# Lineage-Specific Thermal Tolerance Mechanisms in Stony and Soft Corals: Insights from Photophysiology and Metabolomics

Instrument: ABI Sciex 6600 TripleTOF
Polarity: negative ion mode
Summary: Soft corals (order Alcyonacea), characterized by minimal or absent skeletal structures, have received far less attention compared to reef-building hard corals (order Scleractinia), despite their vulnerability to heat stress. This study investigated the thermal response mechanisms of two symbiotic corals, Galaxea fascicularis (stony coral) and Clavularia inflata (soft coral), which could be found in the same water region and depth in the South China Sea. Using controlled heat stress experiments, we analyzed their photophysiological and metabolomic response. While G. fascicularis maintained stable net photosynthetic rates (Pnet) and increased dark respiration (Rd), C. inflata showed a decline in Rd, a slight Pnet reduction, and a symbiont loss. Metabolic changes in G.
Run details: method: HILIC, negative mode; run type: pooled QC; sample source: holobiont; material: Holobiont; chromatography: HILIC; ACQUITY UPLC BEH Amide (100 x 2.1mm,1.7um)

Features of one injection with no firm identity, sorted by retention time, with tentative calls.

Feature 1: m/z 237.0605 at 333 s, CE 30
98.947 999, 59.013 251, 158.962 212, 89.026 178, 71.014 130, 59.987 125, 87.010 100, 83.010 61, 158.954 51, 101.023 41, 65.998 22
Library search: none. No formula scored well. Fragments with one fitting formula: 87.010 C3H3O3-, 71.014 C3H3O2-, 59.013 C2H3O2-. The spectrum may be mixed.

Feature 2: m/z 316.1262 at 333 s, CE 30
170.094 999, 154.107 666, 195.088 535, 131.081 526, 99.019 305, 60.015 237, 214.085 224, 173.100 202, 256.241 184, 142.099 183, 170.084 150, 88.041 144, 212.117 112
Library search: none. No formula scored well. Fragments with one fitting formula: 131.081 C5H11N2O2-, 99.019 C3H3N2O2-, 88.041 C3H6NO2-.

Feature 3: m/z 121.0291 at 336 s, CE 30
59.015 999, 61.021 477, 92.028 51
Tentative composition C7H5O2-.

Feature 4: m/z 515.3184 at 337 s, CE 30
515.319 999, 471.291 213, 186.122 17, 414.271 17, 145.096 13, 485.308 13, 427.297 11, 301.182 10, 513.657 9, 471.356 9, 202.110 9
Tentative composition C23H43N6O7-.

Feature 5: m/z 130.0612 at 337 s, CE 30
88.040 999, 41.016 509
The ion is C4H8N3O2-.

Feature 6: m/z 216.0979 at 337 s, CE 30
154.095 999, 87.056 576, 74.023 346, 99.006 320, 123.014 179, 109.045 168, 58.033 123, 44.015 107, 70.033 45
The ion is C8H14N3O4-. This scan alone may not settle the call.

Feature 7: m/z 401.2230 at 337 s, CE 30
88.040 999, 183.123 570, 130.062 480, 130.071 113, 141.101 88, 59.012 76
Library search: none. No formula scored well. Fragments with one fitting formula: 88.040 C3H6NO2-, 59.012 C2H3O2-.

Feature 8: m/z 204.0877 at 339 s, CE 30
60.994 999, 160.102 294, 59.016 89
C8H14NO5-; most likely C8H15NO5 as [M-H]-. No structure assigned.

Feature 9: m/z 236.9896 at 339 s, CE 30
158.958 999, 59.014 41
Reads as inorganic or metal-containing ion. This scan alone may not settle the call.

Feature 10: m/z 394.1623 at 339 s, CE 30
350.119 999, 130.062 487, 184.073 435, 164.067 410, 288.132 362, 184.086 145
Peaks explained: 184.073 C7H10N3O3-, 164.067 C4H10N3O4-, 130.062 C4H8N3O2-. Tentative composition C18H24N3O7-.
Ranked candidates for C18H25N3O7 [M-H]-: Glu-Thr-Phe, CC(O)C(NC(=O)C(N)CCC(=O)O)C(=O)NC(Cc1ccccc1)C(=O)O: 0.46; none of these: 0.54

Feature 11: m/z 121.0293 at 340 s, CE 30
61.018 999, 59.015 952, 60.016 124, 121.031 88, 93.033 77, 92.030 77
C7H5O2-; most likely C7H6O2 as [M-H]-. No structure assigned. Some main peaks are unassigned, so the spectrum may be mixed.

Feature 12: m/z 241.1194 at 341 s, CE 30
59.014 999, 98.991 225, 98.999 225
Tentative composition C11H17N2O4-.

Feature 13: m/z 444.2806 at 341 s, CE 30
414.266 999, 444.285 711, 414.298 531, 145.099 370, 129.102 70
Tentative composition C20H38N5O6-. This scan alone may not settle the call.

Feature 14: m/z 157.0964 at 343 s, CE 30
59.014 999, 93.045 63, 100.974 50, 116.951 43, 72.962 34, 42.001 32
C7H13N2O2-; most likely C7H14N2O2 as [M-H]-. No structure assigned. This scan alone may not settle the call. The spectrum may be mixed.

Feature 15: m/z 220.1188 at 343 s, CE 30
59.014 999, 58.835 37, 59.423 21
C9H18NO5-; most likely C9H19NO5 as [M-H]-. No structure assigned. This scan alone may not settle the call.

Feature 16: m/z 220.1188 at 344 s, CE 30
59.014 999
C9H18NO5-; most likely C9H19NO5 as [M-H]-. No structure assigned. This scan alone may not settle the call.

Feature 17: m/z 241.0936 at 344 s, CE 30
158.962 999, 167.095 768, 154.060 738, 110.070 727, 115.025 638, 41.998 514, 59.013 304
Tentative composition C9H13N4O4-.

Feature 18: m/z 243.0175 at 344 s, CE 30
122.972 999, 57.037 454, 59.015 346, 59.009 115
Tentative composition C6H11O8S-. Some main peaks are unassigned, so the spectrum may be mixed.

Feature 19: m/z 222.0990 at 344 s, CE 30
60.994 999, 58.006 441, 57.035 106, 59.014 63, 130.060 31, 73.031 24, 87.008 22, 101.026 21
Tentative composition C8H16NO6-.
